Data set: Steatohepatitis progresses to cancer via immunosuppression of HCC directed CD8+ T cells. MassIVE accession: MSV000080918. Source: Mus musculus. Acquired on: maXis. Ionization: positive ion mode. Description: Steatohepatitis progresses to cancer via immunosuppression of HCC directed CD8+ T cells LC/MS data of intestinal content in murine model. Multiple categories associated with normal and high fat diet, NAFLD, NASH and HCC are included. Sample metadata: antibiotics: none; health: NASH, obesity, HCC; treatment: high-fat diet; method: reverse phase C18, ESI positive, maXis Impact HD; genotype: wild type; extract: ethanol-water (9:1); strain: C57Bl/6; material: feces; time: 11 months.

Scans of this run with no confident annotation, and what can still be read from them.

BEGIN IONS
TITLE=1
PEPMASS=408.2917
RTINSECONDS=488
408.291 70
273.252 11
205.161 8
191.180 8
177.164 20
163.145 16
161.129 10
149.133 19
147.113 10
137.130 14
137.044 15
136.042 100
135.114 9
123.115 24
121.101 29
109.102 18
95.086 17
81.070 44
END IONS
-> Ion C24H42NO2S+, likely [M+H]+ of C24H41NO2S; structure open. Likely class: Prenol lipids. A better scan would help confirm this.
Possible structures for C24H41NO2S [M+H]+ (probability): 26% COC(=O)C(N)CSCC=C(C)CCC=C(C)CCC=C(C)CCC=C(C)C; 4% COC(=O)C(CS)NCC=C(C)CCC=C(C)CCC=C(C)CCC=C(C)C; 3% COC(=O)C(N)CSC(C=C(C)CCC=C(C)C)CC=C(C)CCC=C(C)C; 67% not listed
Fragment ions: 408.291 C24H42NO2S+ (precursor); 205.161 C11H25OS+; 191.180 C14H23+; 177.164 C13H21+; 149.133 C11H17+; 136.042 C4H10NO2S+; 123.115 C9H15+; 121.101 C9H13+; 109.102 C8H13+; 95.086 C7H11+; 81.070 C6H9+

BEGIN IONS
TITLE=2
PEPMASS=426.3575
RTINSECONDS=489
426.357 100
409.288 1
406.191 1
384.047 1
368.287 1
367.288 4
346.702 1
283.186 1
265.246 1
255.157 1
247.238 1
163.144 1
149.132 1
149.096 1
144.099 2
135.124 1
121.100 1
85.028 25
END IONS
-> Ion formula C25H48NO4+; adduct and structure open. Likely class: Fatty Acyls. A better scan would help confirm this.
Fragment ions: 426.357 C25H48NO4+ (precursor); 255.157 C14H23O4+; 85.028 C4H5O2+

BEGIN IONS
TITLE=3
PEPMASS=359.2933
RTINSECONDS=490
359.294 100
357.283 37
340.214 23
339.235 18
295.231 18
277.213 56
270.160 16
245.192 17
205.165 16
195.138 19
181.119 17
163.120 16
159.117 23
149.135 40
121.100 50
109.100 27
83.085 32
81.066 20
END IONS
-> Ion formula C24H39O2+; adduct and structure open. A better scan would help confirm this. Much of the strong signal is not assigned to this ion.

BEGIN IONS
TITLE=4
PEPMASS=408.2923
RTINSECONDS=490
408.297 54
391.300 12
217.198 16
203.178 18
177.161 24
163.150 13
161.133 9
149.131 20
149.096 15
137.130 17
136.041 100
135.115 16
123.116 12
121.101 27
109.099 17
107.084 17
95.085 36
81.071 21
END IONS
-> Candidate ion formulas, none certain: C24H42NO2S+ (88% of fragment height). The first would be C24H41NO2S as [M+H]+. Under C24H42NO2S+: fragment formulas: 217.198 C13H29S+, 203.178 C15H23+, 177.161 C13H21+, 161.133 C12H17+, 149.131 C11H17+, 149.096 C10H13O+, 137.130 C10H17+, 136.041 C4H10NO2S+, 135.115 C10H15+, 123.116 C9H15+, 121.101 C9H13+, 109.099 C8H13+, 107.084 C8H11+, 95.085 C7H11+, 81.071 C6H9+.

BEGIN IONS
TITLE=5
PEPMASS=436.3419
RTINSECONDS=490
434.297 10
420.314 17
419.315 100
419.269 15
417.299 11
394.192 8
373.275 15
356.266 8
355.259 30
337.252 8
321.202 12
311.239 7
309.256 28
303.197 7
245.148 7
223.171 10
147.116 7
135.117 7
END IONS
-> Ion formula probably C26H46NO4+.
Fragment ions: 419.315 C26H43O4+; 373.275 C24H37O3+; 355.259 C24H35O2+; 337.252 C24H33O+; 321.202 C19H29O4+; 309.256 C23H33+; 147.116 C11H15+; 135.117 C10H15+

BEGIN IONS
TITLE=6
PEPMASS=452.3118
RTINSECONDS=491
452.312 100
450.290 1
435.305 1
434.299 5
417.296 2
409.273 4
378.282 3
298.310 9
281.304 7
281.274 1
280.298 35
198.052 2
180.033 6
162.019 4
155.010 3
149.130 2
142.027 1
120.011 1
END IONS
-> Ion C22H47NO6P+, likely [M+H]+ of C22H46NO6P; structure open.
Fragment ions: 452.312 C22H47NO6P+ (precursor); 434.299 C22H45NO5P+; 409.273 C20H42O6P+; 298.310 C19H40NO+; 280.298 C19H38N+; 155.010 C3H8O5P+; 149.130 C11H17+

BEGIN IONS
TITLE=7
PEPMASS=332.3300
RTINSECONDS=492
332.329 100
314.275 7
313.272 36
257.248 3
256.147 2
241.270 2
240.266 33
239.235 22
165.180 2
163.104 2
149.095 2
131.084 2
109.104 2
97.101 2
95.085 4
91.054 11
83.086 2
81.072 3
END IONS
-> Ion formula probably C23H42N+.

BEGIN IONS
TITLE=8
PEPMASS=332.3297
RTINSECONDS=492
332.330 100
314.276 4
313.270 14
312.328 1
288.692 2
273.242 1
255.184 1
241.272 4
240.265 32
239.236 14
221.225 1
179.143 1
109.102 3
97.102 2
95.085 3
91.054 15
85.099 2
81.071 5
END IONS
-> [M]+ of C23H42N; a weak lead is Benzyl-dimethyl-tetradecylammonium, CCCCCCCCCCCCCC[N+](C)(C)Cc1ccccc1 or something close to it. Likely class: Benzene and substituted derivatives.
Possible structures (probability): 58% Benzyl-dimethyl-tetradecylammonium, CCCCCCCCCCCCCC[N+](C)(C)Cc1ccccc1 as [M]+; 7% N-benzylhexadecan-1-amine, CCCCCCCCCCCCCCCCNCc1ccccc1 as [M+H]+; 5% Piptamine(antibiotic), CCCCCCCCCCCCCCCN(C)Cc1ccccc1 as [M+H]+; 30% not listed
Fragment ions: 332.330 C23H42N+ (precursor); 240.265 C16H34N+; 221.225 C16H29+; 109.102 C8H13+; 97.102 C7H13+; 95.085 C7H11+; 91.054 C7H7+; 85.099 C6H13+; 81.071 C6H9+

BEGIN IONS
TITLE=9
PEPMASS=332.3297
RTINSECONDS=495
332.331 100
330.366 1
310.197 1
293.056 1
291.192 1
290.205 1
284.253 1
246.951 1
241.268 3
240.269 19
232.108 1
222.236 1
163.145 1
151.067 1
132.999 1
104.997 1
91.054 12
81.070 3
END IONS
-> [M]+ of C23H42N; a weak lead is Benzyl-dimethyl-tetradecylammonium, CCCCCCCCCCCCCC[N+](C)(C)Cc1ccccc1 or something close to it. Likely class: Benzene and substituted derivatives.
Possible structures (probability): 58% Benzyl-dimethyl-tetradecylammonium, CCCCCCCCCCCCCC[N+](C)(C)Cc1ccccc1 as [M]+; 7% N-benzylhexadecan-1-amine, CCCCCCCCCCCCCCCCNCc1ccccc1 as [M+H]+; 7% Piptamine(antibiotic), CCCCCCCCCCCCCCCN(C)Cc1ccccc1 as [M+H]+; 28% not listed
Fragment ions: 332.331 C23H42N+ (precursor); 240.269 C16H34N+; 91.054 C7H7+; 81.070 C6H9+

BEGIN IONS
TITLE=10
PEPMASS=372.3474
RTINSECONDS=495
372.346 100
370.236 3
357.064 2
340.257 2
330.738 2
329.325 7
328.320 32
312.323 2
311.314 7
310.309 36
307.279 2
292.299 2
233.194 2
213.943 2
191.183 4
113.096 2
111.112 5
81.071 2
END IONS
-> Ion formula probably C22H46NO3+.
Possible structures for C22H45NO3 [M+H]+ (probability): 4% 2-hydroxyethyl N-methyl-N-octadecylcarbamate, CCCCCCCCCCCCCCCCCCN(C)C(=O)OCCO; 3% N-[2-(2-hydroxyethoxy)ethyl]octadecanamide, CCCCCCCCCCCCCCCCCC(=O)NCCOCCO; 3% CCCC(C)CCCCC(CCC(C)CCC)C(=O)NCCOCCO; 90% not listed
Fragment ions: 372.346 C22H46NO3+ (precursor); 328.320 C20H42NO2+; 312.323 C20H42NO+; 310.309 C20H40NO+; 292.299 C20H38N+; 113.096 C7H13O+; 81.071 C6H9+

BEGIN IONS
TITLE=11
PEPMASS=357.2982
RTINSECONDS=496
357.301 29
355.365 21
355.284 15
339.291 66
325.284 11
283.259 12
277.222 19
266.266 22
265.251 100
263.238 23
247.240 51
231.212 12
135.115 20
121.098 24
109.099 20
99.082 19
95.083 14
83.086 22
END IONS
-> Ion C21H41O4+, likely [M+H]+ of C21H40O4; structure open.
Fragment ions: 357.301 C21H41O4+ (precursor); 339.291 C21H39O3+; 265.251 C18H33O+; 263.238 C18H31O+; 247.240 C18H31+; 135.115 C10H15+; 83.086 C6H11+

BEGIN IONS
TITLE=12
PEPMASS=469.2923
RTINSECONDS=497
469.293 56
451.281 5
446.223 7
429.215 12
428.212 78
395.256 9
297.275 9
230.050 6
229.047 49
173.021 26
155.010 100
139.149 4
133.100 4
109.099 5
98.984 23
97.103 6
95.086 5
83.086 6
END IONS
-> Probably LPG O-16:1, C22H45O8P, as [M+H]+.
Fragment ions: 469.293 C22H46O8P+ (precursor); 451.281 C22H44O7P+; 395.256 C19H40O6P+; 297.275 C19H37O2+; 155.010 C3H8O5P+; 133.100 C10H13+; 109.099 C8H13+; 98.984 H4O4P+; 95.086 C7H11+; 83.086 C6H11+

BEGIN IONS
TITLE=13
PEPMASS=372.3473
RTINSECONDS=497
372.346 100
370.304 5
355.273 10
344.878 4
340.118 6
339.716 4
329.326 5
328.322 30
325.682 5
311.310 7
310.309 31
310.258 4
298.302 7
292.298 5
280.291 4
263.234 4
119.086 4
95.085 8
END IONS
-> Ion formula probably C22H46NO3+.

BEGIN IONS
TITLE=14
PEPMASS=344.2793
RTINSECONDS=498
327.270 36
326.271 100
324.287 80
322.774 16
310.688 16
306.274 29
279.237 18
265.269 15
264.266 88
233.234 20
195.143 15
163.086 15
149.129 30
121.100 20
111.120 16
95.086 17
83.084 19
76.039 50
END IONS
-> Mass differences fit H2O to 326.271. Low-mass fragments fit 95.086 C7H11+, 83.084 C6H11+, 76.039 C2H6NO2+.

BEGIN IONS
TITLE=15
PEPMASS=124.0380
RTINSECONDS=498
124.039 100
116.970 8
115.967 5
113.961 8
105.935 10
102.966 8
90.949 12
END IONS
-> Ion formula probably C6H6NO2+. A better scan would help confirm this.

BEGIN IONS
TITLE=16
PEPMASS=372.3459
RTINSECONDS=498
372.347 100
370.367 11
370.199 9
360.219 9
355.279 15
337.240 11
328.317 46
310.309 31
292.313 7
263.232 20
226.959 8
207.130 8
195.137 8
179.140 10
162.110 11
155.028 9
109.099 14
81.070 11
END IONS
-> Ion formula probably C22H46NO3+.

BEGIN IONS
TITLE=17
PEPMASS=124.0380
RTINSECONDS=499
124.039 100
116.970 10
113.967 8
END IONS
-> Ion formula probably C6H6NO2+. A better scan would help confirm this.

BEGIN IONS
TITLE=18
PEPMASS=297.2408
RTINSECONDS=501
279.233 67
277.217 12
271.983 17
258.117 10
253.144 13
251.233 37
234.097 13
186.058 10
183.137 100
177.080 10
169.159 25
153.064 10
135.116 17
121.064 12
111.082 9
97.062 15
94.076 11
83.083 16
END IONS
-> Ion formula probably C18H33O3+.
Fragment ions: 279.233 C18H31O2+; 183.137 C11H19O2+; 169.159 C11H21O+; 135.116 C10H15+; 121.064 C8H9O+

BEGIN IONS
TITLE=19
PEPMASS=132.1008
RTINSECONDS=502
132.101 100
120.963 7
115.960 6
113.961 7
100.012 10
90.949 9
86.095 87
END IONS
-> [M+H]+ of C6H13NO2; a weak lead is Leucine, CC(C)CC(N)C(=O)O or something close to it. Likely class: Carboxylic acids and derivatives. A better scan would help confirm this.
Possible structures for C6H13NO2 [M+H]+ (probability): 57% Leucine, CC(C)CC(N)C(=O)O; 6% Isoleucine, CCC(C)C(N)C(=O)O; 37% not listed
Fragment ions: 132.101 C6H14NO2+ (precursor); 86.095 C5H12N+

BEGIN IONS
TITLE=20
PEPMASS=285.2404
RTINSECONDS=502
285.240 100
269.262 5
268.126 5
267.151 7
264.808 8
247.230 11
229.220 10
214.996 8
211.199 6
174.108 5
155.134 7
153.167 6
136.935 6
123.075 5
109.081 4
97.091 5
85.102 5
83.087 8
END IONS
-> Ion formula probably C17H33O3+. A better scan would help confirm this.

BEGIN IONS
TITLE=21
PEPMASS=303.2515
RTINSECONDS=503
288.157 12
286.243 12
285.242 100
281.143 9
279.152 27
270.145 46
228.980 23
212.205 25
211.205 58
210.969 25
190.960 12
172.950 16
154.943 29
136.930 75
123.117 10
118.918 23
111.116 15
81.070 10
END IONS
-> Tentatively the lipid MG 14:0 (C17H34O4, [M+H]+). Much of the strong signal is not assigned to this ion.

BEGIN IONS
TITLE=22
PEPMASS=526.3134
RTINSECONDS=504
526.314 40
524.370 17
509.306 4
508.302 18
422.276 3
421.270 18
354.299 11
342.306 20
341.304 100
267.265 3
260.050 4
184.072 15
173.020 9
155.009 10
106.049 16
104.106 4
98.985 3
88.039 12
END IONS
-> Probably LPS 18:0, C24H48NO9P, as [M+H]+.
Fragment ions: 526.314 C24H49NO9P+ (precursor); 508.302 C24H47NO8P+; 421.270 C21H42O6P+; 354.299 C21H40NO3+; 341.304 C21H41O3+; 184.072 C5H15NO4P+; 173.020 C3H10O6P+; 155.009 C3H8O5P+; 106.049 C3H8NO3+; 88.039 C3H6NO2+

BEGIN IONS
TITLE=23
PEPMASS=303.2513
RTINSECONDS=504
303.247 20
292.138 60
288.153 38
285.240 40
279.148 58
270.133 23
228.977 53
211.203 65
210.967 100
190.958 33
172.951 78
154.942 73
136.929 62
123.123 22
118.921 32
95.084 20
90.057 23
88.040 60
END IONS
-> Ion formula C17H35O4+; adduct and structure open. A better scan would help confirm this. Much of the strong signal is not assigned to this ion.

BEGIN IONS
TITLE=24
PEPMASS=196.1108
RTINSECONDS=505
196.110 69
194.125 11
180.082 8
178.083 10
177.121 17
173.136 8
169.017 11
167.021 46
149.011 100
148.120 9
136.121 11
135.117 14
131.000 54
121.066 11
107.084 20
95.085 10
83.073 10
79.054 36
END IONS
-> Low-mass fragments fit 135.117 C10H15+, 95.085 C7H11+, 79.054 C6H7+.

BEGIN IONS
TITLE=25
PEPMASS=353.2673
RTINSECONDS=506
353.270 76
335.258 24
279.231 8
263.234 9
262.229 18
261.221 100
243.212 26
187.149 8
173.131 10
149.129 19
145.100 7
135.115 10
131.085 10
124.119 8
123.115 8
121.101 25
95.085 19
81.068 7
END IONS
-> Ion C21H37O4+, likely [M+H]+ of C21H36O4; structure open.
Fragment ions: 353.270 C21H37O4+ (precursor); 335.258 C21H35O3+; 279.231 C18H31O2+; 261.221 C18H29O+; 243.212 C18H27+; 187.149 C14H19+; 173.131 C13H17+; 145.100 C11H13+; 135.115 C10H15+; 131.085 C10H11+; 123.115 C9H15+; 121.101 C9H13+; 95.085 C7H11+; 81.068 C6H9+
